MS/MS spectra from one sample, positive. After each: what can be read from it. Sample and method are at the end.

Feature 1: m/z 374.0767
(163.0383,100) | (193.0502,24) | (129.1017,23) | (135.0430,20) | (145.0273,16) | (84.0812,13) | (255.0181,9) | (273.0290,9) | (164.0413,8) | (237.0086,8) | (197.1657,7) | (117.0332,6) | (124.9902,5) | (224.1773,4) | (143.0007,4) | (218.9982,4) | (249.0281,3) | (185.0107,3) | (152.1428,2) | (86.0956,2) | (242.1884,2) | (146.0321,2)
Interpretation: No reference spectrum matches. No confident formula. By mass alone: 84.0812 C5H10N+. Retention time: 2.2 min.

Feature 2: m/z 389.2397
(159.1121,100) [C7H15N2O2+] | (187.1066,26) [C8H15N2O3+] | (86.0961,25) [C5H12N+] | (173.1278,21) [C8H17N2O2+] | (189.1233,13) [C8H17N2O3+] | (201.1242,13) [C9H17N2O3+] | (183.1121,11) [C9H15N2O2+] | (72.0810,9) [C4H10N+] | (114.0906,6) [C6H12NO+] | (160.1148,5) | (175.0387,5) [C10H7O3+] | (129.1010,4) | (169.0988,4) [C13H13+] | (276.1564,4) | (207.0640,3) | (110.0720,3) | (282.1796,3) | (155.1177,3) | (156.0753,2) | (190.1260,2) | (159.0824,2) | (84.0424,2)
Interpretation: C17H33N4O6+; most likely C17H32N4O6 as [M+H]+. No structure assigned. Likely class: Polypeptides. Retention time: 2.2 min.
Chance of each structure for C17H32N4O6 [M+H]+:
- 10% CCC(C)C(NC(=O)C(N)CO)C(=O)NC(C(=O)NC(C)C(=O)O)C(C)C
- 5% CC(C)CC(N)C(=O)NC(CO)C(=O)NC(C(=O)NC(C)C(=O)O)C(C)C (in silico)
- 3% CCC(C)C(N)C(=O)NC(CO)C(=O)NC(C(=O)NC(C)C(=O)O)C(C)C (in silico)
- 82% none of these

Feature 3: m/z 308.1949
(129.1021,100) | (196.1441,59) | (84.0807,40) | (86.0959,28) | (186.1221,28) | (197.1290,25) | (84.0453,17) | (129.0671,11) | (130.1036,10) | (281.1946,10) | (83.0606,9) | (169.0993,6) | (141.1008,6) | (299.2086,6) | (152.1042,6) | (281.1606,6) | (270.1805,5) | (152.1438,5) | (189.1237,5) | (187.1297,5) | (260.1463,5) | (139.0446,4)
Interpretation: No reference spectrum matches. Formula candidates: C16H26N3O3+, score 0.11. By mass alone: 152.1438 C10H18N+, 86.0959 C5H12N+, 84.0807 C5H10N+, 84.0453 C4H6NO+, 83.0606 C4H7N2+. Retention time: 2.2 min.

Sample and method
Species: Solanum tuberosum
MS platform: maXis
Preparation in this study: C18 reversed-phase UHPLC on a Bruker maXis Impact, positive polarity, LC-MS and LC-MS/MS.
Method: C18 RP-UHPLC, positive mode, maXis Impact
Study: Food potato 2018
Tags: Food, potato
MassIVE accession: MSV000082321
